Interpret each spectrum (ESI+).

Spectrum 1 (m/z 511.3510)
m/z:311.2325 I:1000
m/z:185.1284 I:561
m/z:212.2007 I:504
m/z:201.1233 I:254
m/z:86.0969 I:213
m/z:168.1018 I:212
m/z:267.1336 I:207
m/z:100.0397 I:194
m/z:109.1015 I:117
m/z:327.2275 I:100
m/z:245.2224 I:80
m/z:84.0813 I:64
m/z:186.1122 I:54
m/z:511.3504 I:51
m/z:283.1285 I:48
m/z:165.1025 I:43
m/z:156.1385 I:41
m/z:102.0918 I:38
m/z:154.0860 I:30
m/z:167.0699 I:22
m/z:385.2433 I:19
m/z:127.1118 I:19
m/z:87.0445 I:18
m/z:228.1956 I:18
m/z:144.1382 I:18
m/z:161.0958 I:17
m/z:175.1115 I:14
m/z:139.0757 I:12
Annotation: Low-mass fragments fit 86.0969 C5H12N+, 84.0813 C5H10N+. Often a marker: 86.0969 (leucine or isoleucine immonium); isomers are possible. No confident formula. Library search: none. Elutes at 5.5 min.

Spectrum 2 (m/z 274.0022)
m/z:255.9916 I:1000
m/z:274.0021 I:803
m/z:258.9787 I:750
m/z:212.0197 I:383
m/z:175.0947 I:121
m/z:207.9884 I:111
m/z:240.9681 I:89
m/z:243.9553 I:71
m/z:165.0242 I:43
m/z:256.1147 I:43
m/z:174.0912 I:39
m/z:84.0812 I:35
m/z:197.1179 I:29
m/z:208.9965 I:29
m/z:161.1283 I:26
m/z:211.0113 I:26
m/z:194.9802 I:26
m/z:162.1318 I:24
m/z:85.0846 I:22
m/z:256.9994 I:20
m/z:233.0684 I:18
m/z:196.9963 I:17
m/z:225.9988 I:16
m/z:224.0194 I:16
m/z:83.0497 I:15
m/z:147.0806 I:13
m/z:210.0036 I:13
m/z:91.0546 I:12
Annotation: Mass differences fit H2O to 255.9916. Ranked ion formulas (unconfirmed): C9H8NO7S+, score 0.48. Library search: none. Elutes at 5.1 min.

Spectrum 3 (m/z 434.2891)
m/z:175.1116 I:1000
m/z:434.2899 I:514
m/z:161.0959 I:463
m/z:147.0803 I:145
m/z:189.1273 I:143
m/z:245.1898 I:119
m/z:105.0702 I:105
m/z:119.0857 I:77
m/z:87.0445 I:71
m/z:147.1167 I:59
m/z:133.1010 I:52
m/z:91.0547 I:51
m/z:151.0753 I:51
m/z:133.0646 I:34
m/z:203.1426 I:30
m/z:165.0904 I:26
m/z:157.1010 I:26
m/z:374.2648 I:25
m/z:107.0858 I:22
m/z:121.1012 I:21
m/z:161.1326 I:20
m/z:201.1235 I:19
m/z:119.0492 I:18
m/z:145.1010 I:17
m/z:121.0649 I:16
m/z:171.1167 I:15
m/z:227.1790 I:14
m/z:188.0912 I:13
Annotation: Low-mass fragments fit 87.0445 C4H7O2+. Ranked ion formulas (unconfirmed): C25H40NO5+, score 0.41. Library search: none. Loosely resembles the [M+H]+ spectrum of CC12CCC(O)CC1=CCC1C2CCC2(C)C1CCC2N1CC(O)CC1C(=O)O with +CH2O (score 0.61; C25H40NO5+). Elutes at 5.1 min.

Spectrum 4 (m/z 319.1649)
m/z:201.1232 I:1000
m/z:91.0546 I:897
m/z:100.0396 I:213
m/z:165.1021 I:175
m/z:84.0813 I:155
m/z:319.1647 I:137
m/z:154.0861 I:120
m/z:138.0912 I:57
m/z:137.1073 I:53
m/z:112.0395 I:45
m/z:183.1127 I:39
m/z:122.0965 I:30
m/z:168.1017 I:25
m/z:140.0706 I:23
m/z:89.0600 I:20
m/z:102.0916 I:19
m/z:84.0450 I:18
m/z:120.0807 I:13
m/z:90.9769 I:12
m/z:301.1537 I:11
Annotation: Tentatively Terragine B, O=C(Cc1ccccc1)N(O)CCCCCN1C(=O)CCC1=O (C17H22N2O4, [M+H]+). Confidence 0.64. Elutes at 5.3 min.
Peak formulas, by exact mass: 319.1647 C17H23N2O4+ precursor | 201.1232 C9H17N2O3+ | 165.1021 C9H13N2O+ | 154.0861 C8H12NO2+ | 138.0912 C8H12NO+ | 137.1073 C8H13N2+ | 112.0395 C5H6NO2+ | 100.0396 C4H6NO2+ | 91.0546 C7H7+ | 84.0813 C5H10N+
Ranked candidates for C17H22N2O4 [M+H]+: Terragine B, O=C(Cc1ccccc1)N(O)CCCCCN1C(=O)CCC1=O 64% | other 36%

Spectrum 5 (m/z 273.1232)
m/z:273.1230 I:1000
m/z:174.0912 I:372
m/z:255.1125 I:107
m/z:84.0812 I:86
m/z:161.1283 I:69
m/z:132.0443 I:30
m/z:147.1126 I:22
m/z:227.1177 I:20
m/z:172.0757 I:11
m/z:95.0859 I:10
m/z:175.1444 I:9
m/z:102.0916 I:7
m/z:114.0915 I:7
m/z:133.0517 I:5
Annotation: Ion formula probably C15H17N2O3+. Confidence 0.85. Elutes at 5.1 min.
Peak formulas, by exact mass: 273.1230 C15H17N2O3+ precursor | 255.1125 C15H15N2O2+ (loss of H2O) | 227.1177 C14H15N2O+ (loss of CH2O2) | 174.0912 C11H12NO+ (loss of C4H5NO2) | 132.0443 C8H6NO+ | 84.0812 C5H10N+
Ranked candidates for C15H18N2O4 [M+H-H2O]+: COc1ccc2[nH]cc(CCNC(=O)CCC(=O)O)c2c1 14% | other 86%

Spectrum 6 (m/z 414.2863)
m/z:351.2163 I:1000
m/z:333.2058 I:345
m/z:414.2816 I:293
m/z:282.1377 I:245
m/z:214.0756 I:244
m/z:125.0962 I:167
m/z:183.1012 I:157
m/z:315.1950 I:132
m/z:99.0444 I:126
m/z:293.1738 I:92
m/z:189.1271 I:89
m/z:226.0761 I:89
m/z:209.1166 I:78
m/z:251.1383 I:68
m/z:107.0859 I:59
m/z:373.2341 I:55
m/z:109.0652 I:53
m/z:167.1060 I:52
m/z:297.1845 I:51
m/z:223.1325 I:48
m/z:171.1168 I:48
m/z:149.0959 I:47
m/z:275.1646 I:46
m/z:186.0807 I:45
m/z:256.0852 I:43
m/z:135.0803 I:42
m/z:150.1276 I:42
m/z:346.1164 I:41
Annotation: Ion formula probably C22H40NO6+. Confidence 0.58. Elutes at 5.3 min.
Peak formulas, by exact mass: 414.2816 C22H40NO6+ precursor | 351.2163 C20H31O5+ (loss of C2H9NO) | 333.2058 C20H29O4+ (loss of C2H11NO2) | 315.1950 C20H27O3+ (loss of C2H13NO3) | 297.1845 C20H25O2+ | 223.1325 C13H19O3+ | 209.1166 C12H17O3+ | 189.1271 C13H17O+ | 183.1012 C10H15O3+ | 171.1168 C13H15+ | 167.1060 C10H15O2+ | 150.1276 C10H16N+ | 149.0959 C10H13O+ | 135.0803 C9H11O+ | 125.0962 C8H13O+ | 109.0652 C7H9O+ | 107.0859 C8H11+ | 99.0444 C5H7O2+

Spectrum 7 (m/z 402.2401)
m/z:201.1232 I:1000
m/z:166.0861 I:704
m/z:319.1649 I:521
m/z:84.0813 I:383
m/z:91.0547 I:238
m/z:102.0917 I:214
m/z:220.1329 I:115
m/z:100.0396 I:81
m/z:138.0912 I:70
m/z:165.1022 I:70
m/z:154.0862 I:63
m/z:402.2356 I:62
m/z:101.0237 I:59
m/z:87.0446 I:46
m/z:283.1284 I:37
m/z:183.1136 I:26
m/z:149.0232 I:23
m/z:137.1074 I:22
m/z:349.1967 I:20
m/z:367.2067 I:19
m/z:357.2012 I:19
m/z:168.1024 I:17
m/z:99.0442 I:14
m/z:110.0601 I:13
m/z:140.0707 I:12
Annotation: Low-mass fragments fit 84.0813 C5H10N+. Often a marker: 84.0813 (lysine or pipecolate immonium); isomers are possible. Ranked ion formulas (unconfirmed): C22H32N3O4+, score 0.23. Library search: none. Elutes at 5.1 min.

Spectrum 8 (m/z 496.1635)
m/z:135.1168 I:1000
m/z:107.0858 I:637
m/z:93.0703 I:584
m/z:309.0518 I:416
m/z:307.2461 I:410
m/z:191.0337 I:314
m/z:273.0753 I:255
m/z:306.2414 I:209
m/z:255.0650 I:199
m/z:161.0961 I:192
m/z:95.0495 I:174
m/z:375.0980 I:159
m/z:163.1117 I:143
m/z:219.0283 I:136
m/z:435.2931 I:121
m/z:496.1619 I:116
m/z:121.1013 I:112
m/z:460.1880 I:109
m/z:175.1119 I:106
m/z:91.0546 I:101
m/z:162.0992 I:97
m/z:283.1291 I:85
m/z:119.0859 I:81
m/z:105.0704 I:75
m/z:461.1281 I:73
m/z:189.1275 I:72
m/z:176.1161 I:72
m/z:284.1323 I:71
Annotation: Likely formula C25H28Cl2O5 ([M+NH4]+, ion C25H32Cl2NO5+). Confidence 0.77. Elutes at 5.5 min.
Peak formulas, by exact mass: 496.1619 C25H32Cl2NO5+ precursor | 461.1281 C25H27Cl2O4+ (loss of H2O + NH3) | 460.1880 C25H31ClNO5+ (loss of HCl) | 375.0980 C20H20ClO5+ | 309.0518 C15H14ClO5+ | 307.2461 C23H31+ | 283.1291 C12H24ClO5+ | 273.0753 C15H13O5+ | 255.0650 C15H11O4+ | 219.0283 C11H7O5+ | 191.0337 C10H7O4+ | 189.1275 C13H17O+ | 175.1119 C12H15O+ | 163.1117 C11H15O+ | 161.0961 C11H13O+ | 135.1168 C10H15+ | 121.1013 C9H13+ | 119.0859 C9H11+ | 107.0858 C8H11+ | 105.0704 C8H9+ | 95.0495 C6H7O+ | 93.0703 C7H9+ | 91.0546 C7H7+
Ranked candidates for C25H28Cl2O5 [M+NH4]+: Napyradiomycin B2, C=C1CCC(Cl)C(C)(C)C1CC12OC(C)(C)C(Cl)C=C1C(=O)c1c(O)cc(O)cc1C2=O 10% | other 90%

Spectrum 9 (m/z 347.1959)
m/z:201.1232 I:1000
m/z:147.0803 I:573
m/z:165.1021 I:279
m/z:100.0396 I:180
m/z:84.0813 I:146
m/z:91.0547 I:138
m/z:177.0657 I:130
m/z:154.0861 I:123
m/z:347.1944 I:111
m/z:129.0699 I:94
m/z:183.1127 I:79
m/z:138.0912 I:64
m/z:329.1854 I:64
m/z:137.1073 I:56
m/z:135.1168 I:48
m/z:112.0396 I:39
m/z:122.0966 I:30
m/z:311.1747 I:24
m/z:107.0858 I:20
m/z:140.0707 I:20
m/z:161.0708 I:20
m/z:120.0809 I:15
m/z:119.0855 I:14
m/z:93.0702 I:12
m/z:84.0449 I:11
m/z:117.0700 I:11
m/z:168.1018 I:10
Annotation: Ion formula probably C19H27N2O4+. Confidence 0.60. Elutes at 5.5 min.
Peak formulas, by exact mass: 347.1944 C19H27N2O4+ precursor | 329.1854 C19H25N2O3+ (loss of H2O) | 201.1232 C9H17N2O3+ | 183.1127 C9H15N2O2+ | 177.0657 C9H9N2O2+ | 165.1021 C9H13N2O+ | 154.0861 C8H12NO2+ | 147.0803 C10H11O+ | 138.0912 C8H12NO+ | 137.1073 C8H13N2+ | 135.1168 C10H15+ | 129.0699 C10H9+ | 100.0396 C4H6NO2+ | 91.0547 C7H7+ | 84.0813 C5H10N+

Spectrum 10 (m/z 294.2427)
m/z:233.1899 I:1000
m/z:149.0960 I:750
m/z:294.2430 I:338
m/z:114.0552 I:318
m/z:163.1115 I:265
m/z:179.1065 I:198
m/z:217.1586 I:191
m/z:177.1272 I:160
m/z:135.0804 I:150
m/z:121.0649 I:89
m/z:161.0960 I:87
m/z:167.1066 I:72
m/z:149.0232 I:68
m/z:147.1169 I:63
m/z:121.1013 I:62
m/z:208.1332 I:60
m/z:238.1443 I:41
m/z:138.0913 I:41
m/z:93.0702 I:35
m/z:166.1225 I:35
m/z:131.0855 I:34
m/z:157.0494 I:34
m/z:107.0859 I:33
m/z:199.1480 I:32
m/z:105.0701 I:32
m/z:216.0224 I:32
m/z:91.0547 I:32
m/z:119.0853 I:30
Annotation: Likely formula C18H31NO2 ([M+H]+, ion C18H32NO2+). Confidence 0.82. Elutes at 5.1 min.
Peak formulas, by exact mass: 294.2430 C18H32NO2+ precursor | 233.1899 C16H25O+ (loss of C2H7NO) | 217.1586 C15H21O+ (loss of C3H11NO) | 208.1332 C12H18NO2+ (loss of C6H14) | 179.1065 C11H15O2+ | 177.1272 C12H17O+ | 167.1066 C10H15O2+ | 163.1115 C11H15O+ | 161.0960 C11H13O+ | 149.0960 C10H13O+ | 147.1169 C11H15+ | 138.0913 C8H12NO+ | 135.0804 C9H11O+ | 121.1013 C9H13+ | 121.0649 C8H9O+ | 114.0552 C5H8NO2+

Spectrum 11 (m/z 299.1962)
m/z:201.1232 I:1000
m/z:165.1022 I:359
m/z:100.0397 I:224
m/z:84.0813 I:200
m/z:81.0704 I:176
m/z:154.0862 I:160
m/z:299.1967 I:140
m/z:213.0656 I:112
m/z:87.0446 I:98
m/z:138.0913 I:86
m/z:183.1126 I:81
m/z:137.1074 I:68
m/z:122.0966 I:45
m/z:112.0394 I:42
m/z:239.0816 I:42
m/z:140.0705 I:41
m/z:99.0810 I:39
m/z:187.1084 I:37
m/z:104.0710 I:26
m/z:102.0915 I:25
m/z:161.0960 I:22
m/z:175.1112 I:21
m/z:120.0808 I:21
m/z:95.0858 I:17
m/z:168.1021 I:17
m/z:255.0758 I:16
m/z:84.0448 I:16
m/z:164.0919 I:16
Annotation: Likely formula C15H26N2O4 ([M+H]+, ion C15H27N2O4+). Confidence 0.87. Elutes at 5.6 min.
Peak formulas, by exact mass: 299.1967 C15H27N2O4+ precursor | 201.1232 C9H17N2O3+ (loss of C6H10O) | 183.1126 C9H15N2O2+ | 165.1022 C9H13N2O+ | 154.0862 C8H12NO2+ | 140.0705 C7H10NO2+ | 138.0913 C8H12NO+ | 137.1074 C8H13N2+ | 122.0966 C8H12N+ | 112.0394 C5H6NO2+ | 100.0397 C4H6NO2+ | 87.0446 C4H7O2+ | 84.0813 C5H10N+ | 81.0704 C6H9+

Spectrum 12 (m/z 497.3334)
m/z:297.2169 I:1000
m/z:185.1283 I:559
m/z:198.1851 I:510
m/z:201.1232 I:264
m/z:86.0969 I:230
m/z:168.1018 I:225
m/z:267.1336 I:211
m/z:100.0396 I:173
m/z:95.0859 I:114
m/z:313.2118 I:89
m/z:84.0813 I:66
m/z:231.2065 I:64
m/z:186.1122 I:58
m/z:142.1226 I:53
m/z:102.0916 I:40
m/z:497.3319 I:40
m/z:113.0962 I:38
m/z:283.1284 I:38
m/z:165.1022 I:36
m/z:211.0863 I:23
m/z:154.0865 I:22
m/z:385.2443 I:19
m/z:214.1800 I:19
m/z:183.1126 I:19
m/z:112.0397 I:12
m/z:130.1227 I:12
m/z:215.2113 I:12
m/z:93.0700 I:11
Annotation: Low-mass fragments fit 86.0969 C5H12N+, 84.0813 C5H10N+. Often a marker: 86.0969 (leucine or isoleucine immonium); isomers are possible. No confident formula. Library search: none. Elutes at 5.1 min.

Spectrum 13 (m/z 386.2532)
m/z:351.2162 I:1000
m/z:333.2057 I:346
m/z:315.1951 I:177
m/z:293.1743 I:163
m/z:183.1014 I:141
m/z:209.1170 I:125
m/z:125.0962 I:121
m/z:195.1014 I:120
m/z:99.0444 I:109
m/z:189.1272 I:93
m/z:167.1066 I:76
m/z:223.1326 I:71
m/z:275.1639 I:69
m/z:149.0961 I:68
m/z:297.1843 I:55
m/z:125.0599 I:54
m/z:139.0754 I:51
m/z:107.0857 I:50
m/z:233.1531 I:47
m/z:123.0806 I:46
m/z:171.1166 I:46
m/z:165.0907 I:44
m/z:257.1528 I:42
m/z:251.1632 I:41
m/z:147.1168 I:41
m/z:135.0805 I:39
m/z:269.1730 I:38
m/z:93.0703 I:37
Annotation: Likely formula C20H32O6 ([M+NH4]+, ion C20H36NO6+). Confidence 0.90. Elutes at 5.2 min.
Peak formulas, by exact mass: 351.2162 C20H31O5+ (loss of H2O + NH3) | 333.2057 C20H29O4+ (loss of 2 H2O + NH3) | 315.1951 C20H27O3+ (loss of H9NO3) | 297.1843 C20H25O2+ (loss of H11NO4) | 293.1743 C17H25O4+ (loss of C3H11NO2) | 275.1639 C17H23O3+ | 257.1528 C17H21O2+ | 251.1632 C15H23O3+ | 223.1326 C13H19O3+ | 209.1170 C12H17O3+ | 195.1014 C11H15O3+ | 189.1272 C13H17O+ | 183.1014 C10H15O3+ | 171.1166 C13H15+ | 167.1066 C10H15O2+ | 165.0907 C10H13O2+ | 149.0961 C10H13O+ | 147.1168 C11H15+ | 139.0754 C8H11O2+ | 125.0962 C8H13O+ | 125.0599 C7H9O2+ | 123.0806 C8H11O+ | 107.0857 C8H11+ | 99.0444 C5H7O2+

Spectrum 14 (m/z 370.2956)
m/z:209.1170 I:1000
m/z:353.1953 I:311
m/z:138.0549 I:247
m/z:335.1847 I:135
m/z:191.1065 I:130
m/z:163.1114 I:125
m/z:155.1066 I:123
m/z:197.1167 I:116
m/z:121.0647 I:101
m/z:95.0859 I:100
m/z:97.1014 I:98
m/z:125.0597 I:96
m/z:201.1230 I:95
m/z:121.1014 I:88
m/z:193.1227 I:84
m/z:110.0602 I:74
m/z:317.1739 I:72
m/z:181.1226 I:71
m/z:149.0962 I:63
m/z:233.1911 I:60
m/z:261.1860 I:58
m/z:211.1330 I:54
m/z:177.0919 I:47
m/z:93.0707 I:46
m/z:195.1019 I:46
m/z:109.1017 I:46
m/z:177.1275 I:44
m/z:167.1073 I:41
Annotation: Ion formula probably C21H40NO4+. The call may need more than this one scan. Much of the strong signal is not assigned to this ion. Elutes at 5.6 min.

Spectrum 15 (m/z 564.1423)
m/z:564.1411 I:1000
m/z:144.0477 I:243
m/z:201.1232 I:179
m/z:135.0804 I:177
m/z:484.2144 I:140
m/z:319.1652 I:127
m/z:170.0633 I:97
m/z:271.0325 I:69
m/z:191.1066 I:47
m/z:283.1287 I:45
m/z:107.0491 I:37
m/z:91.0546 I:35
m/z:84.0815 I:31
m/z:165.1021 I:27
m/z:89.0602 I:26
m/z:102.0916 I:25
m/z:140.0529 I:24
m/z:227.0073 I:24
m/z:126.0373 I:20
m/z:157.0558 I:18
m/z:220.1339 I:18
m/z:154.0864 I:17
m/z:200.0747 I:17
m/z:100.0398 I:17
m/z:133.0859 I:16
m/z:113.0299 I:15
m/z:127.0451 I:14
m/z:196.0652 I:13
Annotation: Low-mass fragments fit 89.0602 C4H9O2+, 84.0815 C5H10N+. No confident formula. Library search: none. Elutes at 5.0 min.

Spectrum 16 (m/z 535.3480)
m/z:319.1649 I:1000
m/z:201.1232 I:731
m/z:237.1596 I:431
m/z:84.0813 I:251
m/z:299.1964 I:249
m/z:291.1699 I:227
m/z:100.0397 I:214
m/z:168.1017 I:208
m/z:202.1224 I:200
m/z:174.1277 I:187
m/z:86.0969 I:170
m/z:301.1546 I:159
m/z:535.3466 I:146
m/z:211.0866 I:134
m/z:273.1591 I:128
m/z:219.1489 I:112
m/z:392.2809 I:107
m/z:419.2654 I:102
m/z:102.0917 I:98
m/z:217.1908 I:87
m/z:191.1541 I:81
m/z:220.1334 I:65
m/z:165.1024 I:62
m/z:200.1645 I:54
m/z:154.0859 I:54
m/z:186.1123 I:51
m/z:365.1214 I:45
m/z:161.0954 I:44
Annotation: Low-mass fragments fit 86.0969 C5H12N+, 84.0813 C5H10N+. Often a marker: 86.0969 (leucine or isoleucine immonium), 84.0813 (lysine or pipecolate immonium); isomers are possible. Ranked ion formulas (unconfirmed): C28H47N4O6+, score 0.20; C26H52N2O7P+, score 0.11. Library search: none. Elutes at 5.0 min.

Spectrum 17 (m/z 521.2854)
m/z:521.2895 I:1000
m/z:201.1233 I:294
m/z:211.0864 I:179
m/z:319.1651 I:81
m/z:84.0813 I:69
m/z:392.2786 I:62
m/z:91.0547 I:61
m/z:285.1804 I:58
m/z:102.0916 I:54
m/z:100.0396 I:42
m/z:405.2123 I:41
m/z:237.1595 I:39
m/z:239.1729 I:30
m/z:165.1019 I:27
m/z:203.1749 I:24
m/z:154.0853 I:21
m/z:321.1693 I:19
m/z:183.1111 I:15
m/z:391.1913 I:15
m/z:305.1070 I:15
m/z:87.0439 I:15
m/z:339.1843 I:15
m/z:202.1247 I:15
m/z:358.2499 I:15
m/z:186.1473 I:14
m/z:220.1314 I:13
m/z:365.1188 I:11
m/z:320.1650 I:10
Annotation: Low-mass fragments fit 87.0439 C4H7O2+, 84.0813 C5H10N+. Often a marker: 84.0813 (lysine or pipecolate immonium); isomers are possible. No confident formula. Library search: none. Elutes at 5.1 min.

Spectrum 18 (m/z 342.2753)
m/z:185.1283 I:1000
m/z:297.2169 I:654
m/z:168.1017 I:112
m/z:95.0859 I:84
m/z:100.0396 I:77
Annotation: Mass differences fit C2H7N to 297.2169. Ranked ion formulas (unconfirmed): C18H36N3O3+, score 0.62. The first would be C18H35N3O3 as [M+H]+. Assuming C18H36N3O3+: assigned ions: 297.2169 C16H29N2O3+, 185.1283 C9H17N2O2+, 168.1017 C9H14NO2+, 100.0396 C4H6NO2+, 95.0859 C7H11+. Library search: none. Elutes at 5.3 min.

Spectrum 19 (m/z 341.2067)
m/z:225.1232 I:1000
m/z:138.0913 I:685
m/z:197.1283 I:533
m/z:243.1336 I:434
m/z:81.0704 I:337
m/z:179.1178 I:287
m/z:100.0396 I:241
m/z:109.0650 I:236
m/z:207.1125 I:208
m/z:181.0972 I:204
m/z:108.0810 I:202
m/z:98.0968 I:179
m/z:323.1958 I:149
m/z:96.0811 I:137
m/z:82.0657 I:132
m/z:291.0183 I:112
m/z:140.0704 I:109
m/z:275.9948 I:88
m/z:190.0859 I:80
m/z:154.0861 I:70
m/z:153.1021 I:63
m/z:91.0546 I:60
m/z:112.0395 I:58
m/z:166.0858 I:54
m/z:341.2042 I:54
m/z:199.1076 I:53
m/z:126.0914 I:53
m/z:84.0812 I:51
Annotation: Likely formula C17H28N2O5 ([M+H]+, ion C17H29N2O5+). Confidence 0.71. Elutes at 5.0 min.
Peak formulas, by exact mass: 341.2042 C17H29N2O5+ precursor | 323.1958 C17H27N2O4+ (loss of H2O) | 243.1336 C11H19N2O4+ (loss of C6H10O) | 225.1232 C11H17N2O3+ | 207.1125 C11H15N2O2+ | 199.1076 C9H15N2O3+ | 197.1283 C10H17N2O2+ | 181.0972 C9H13N2O2+ | 179.1178 C10H15N2O+ | 166.0858 C9H12NO2+ | 154.0861 C8H12NO2+ | 153.1021 C8H13N2O+ | 140.0704 C7H10NO2+ | 138.0913 C8H12NO+ | 126.0914 C7H12NO+ | 112.0395 C5H6NO2+ | 109.0650 C7H9O+ | 108.0810 C7H10N+ | 100.0396 C4H6NO2+ | 98.0968 C6H12N+ | 96.0811 C6H10N+ | 91.0546 C7H7+ | 84.0812 C5H10N+ | 82.0657 C5H8N+ | 81.0704 C6H9+
Ranked candidates for C17H28N2O5 [M+H]+: CC1CC(C(=O)O)CN(C(=O)NCC2COC3(CCCCC3)O2)C1 19% | CC(C)C(=O)CCOCCNC(=O)CN1C(=O)CC(C(C)C)C1=O 8% | other 73%

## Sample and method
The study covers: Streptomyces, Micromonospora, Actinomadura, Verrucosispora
MS platform: Q Exactive
Study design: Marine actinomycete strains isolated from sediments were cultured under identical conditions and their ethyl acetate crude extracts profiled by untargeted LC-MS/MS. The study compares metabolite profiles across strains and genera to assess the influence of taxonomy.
Sample: material: bacterial culture crude extract; medium: medium A1; method: Q Exactive, C18, positive mode; strain: PTE-009; extract: ethyl acetate; time: 7 days
Study: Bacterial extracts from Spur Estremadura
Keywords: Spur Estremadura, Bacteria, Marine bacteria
